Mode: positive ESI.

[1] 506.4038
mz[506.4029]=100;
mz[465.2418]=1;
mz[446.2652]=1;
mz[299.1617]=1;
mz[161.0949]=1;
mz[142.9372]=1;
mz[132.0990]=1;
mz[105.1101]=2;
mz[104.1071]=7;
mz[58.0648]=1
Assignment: Fragments with one fitting formula: 104.1071 C5H14NO+, 58.0648 C3H8N+. Commonly read as 104.1071 (choline), though other structures fit. Retention time: 2.3 min.

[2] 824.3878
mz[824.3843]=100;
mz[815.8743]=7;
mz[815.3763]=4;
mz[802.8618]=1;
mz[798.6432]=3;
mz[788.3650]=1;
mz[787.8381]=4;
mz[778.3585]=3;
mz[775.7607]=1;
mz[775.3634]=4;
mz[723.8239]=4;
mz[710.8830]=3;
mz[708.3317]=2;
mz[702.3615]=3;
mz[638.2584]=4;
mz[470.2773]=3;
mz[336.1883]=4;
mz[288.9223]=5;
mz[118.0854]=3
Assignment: Precursor loses 2 H2O to 788.3650. Fragments with one fitting formula: 118.0854 C5H12NO2+. Retention time: 2.3 min.

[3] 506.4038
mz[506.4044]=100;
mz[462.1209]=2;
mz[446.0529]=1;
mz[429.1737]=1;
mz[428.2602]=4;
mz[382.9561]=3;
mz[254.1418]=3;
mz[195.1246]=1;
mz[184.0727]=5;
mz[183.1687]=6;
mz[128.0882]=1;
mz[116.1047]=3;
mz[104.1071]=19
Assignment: Fragments with one fitting formula: 104.1071 C5H14NO+. Commonly read as 104.1071 (choline), though other structures fit. Ranked ion formulas (unconfirmed): C27H56NO7+ (34% of fragment height). Retention time: 2.3 min.

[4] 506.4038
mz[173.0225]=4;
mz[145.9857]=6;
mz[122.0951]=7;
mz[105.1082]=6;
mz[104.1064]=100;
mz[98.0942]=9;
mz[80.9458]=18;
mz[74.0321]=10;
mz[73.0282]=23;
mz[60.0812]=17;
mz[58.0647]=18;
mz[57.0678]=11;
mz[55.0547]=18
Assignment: Ranked ion formulas (unconfirmed): C27H56NO7+ (56% of fragment height). Under C27H56NO7+: fragment formulas: 73.0282 C3H5O2+, 55.0547 C4H7+. Retention time: 2.4 min.

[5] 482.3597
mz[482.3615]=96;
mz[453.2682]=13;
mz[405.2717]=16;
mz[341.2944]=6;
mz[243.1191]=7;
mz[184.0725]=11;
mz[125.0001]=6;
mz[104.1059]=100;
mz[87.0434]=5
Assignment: The ion is C24H53NO6P+. A better scan would help confirm this. Retention time: 2.5 min.

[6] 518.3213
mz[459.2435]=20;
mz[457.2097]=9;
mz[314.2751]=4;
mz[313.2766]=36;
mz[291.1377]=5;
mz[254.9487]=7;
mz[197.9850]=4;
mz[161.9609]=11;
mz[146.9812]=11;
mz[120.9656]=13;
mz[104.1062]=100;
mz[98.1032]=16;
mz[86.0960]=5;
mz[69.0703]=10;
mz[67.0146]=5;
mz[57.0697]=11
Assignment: Probably LPC 16:0, C24H50NO7P, as [M+Na]+. Retention time: 2.3 min.
Annotated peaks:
  m/z 313.2766 C22H35N+•
  m/z 146.9812 C2H5NaO4P+
  m/z 104.1062 C5H14NO+
  m/z 86.0960 C5H12N+
  m/z 69.0703 C5H9+
  m/z 67.0146 C2H4NaO+
  m/z 57.0697 C4H9+

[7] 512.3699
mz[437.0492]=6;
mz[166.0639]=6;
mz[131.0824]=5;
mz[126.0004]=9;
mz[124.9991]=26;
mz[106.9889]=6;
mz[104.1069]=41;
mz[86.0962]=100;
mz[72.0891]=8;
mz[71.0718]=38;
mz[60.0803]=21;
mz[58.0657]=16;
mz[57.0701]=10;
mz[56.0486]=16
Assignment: Ion C25H55NO7P+, likely [M+H]+ of C25H54NO7P; structure open. Retention time: 2.2 min.
Annotated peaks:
  m/z 124.9991 C2H6O4P+
  m/z 106.9889 C2H4O3P+
  m/z 104.1069 C5H14NO+
  m/z 86.0962 C5H12N+
  m/z 60.0803 C3H10N+
  m/z 58.0657 C3H8N+
  m/z 57.0701 C4H9+
  m/z 56.0486 C3H6N+
Chance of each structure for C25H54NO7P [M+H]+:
  1-O-(2-methoxyhexadecyl)-glycerol-3-phosphocholine, CCCCCCCCCCCCCCC(COCC(O)COP(=O)([O-])OCC[N+](C)(C)C)OC 0.22
  CCCCCCCCCCCCCCCC(C)(O)OCC(O)COP(=O)([O-])OCC[N+](C)(C)C 0.04
  other 0.74

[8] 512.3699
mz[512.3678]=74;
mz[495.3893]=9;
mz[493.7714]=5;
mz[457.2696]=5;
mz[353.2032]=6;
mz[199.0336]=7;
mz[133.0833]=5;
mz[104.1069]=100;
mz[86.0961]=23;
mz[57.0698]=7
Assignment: [M+H]+ of C25H54NO7P; a weak lead is 1-O-(2-methoxyhexadecyl)-glycerol-3-phosphocholine, CCCCCCCCCCCCCCC(COCC(O)COP(=O)([O-])OCC[N+](C)(C)C)OC or something close to it. Retention time: 2.2 min.
Annotated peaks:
  m/z 512.3678 C25H55NO7P+ (precursor)
  m/z 104.1069 C5H14NO+
  m/z 86.0961 C5H12N+
  m/z 57.0698 C4H9+
Chance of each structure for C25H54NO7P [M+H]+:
  1-O-(2-methoxyhexadecyl)-glycerol-3-phosphocholine, CCCCCCCCCCCCCCC(COCC(O)COP(=O)([O-])OCC[N+](C)(C)C)OC 0.60
  CCCCCCCCCCCCCCCC(C)(O)OCC(O)COP(=O)([O-])OCC[N+](C)(C)C 0.03
  other 0.37

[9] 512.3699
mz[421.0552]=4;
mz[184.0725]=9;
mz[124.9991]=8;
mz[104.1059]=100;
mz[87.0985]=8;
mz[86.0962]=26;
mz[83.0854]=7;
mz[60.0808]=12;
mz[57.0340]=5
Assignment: The ion is C25H55NO7P+. A better scan would help confirm this. Retention time: 2.2 min.

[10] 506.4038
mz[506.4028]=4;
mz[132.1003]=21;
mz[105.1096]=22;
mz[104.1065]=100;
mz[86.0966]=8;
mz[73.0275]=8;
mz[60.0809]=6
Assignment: Fragments with one fitting formula: 104.1065 C5H14NO+, 86.0966 C5H12N+, 73.0275 C3H5O2+, 60.0809 C3H10N+. Commonly read as 104.1065 (choline), though other structures fit. Retention time: 2.4 min.

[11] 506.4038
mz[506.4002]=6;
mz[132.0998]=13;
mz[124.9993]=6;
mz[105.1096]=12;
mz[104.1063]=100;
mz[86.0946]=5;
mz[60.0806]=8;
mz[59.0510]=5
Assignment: Fragments with one fitting formula: 104.1063 C5H14NO+, 60.0806 C3H10N+. Commonly read as 104.1063 (choline), though other structures fit. Ranked ion formulas (unconfirmed): C27H56NO7+ (44% of fragment height). Retention time: 2.2 min.

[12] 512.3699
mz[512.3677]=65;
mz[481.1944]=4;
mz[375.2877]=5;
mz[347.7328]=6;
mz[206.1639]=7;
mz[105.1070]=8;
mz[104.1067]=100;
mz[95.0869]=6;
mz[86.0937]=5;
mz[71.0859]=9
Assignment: Ion C25H55NO7P+, likely [M+H]+ of C25H54NO7P; structure open. A better scan would help confirm this. Retention time: 2.2 min.
Annotated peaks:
  m/z 512.3677 C25H55NO7P+ (precursor)
  m/z 375.2877 C24H39O3+
  m/z 104.1067 C5H14NO+
  m/z 71.0859 C5H11+
Chance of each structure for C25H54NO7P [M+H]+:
  1-O-(2-methoxyhexadecyl)-glycerol-3-phosphocholine, CCCCCCCCCCCCCCC(COCC(O)COP(=O)([O-])OCC[N+](C)(C)C)OC 0.20
  CCCCCCCCCCCCCCCC(C)(O)OCC(O)COP(=O)([O-])OCC[N+](C)(C)C 0.03
  other 0.77

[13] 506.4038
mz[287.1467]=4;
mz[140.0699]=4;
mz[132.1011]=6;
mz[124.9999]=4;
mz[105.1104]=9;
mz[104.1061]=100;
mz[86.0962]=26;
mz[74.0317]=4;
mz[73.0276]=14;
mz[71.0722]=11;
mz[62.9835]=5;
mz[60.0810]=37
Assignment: Fragments with one fitting formula: 104.1061 C5H14NO+, 86.0962 C5H12N+, 73.0276 C3H5O2+, 60.0810 C3H10N+. Commonly read as 104.1061 (choline), though other structures fit. Ranked ion formulas (unconfirmed): C27H56NO7+ (64% of fragment height). Retention time: 2.3 min.

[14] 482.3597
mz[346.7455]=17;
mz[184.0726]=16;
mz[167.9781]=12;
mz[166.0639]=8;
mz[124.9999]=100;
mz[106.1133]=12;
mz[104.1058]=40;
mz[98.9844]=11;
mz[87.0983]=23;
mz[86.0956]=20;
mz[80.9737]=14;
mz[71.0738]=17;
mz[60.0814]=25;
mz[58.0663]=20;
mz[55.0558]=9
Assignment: Probably LPC O-16:0, C24H52NO6P, as [M+H]+. A better scan would help confirm this. Retention time: 2.5 min.
Annotated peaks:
  m/z 184.0726 C5H15NO4P+
  m/z 124.9999 C2H6O4P+
  m/z 98.9844 H4O4P+
  m/z 86.0956 C5H12N+
  m/z 80.9737 H2O3P+
  m/z 60.0814 C3H10N+

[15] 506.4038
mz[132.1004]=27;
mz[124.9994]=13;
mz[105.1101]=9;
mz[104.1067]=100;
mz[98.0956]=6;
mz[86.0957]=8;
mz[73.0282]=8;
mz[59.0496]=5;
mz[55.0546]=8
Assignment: Fragments with one fitting formula: 104.1067 C5H14NO+, 98.0956 C6H12N+, 86.0957 C5H12N+, 73.0282 C3H5O2+, 55.0546 C4H7+. Commonly read as 104.1067 (choline), though other structures fit. Ranked ion formulas (unconfirmed): C27H56NO7+ (58% of fragment height). Retention time: 2.3 min.

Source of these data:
Sample origin: Tunicata
Mass spectrometer: 6545 Q-TOF LC/MS
Study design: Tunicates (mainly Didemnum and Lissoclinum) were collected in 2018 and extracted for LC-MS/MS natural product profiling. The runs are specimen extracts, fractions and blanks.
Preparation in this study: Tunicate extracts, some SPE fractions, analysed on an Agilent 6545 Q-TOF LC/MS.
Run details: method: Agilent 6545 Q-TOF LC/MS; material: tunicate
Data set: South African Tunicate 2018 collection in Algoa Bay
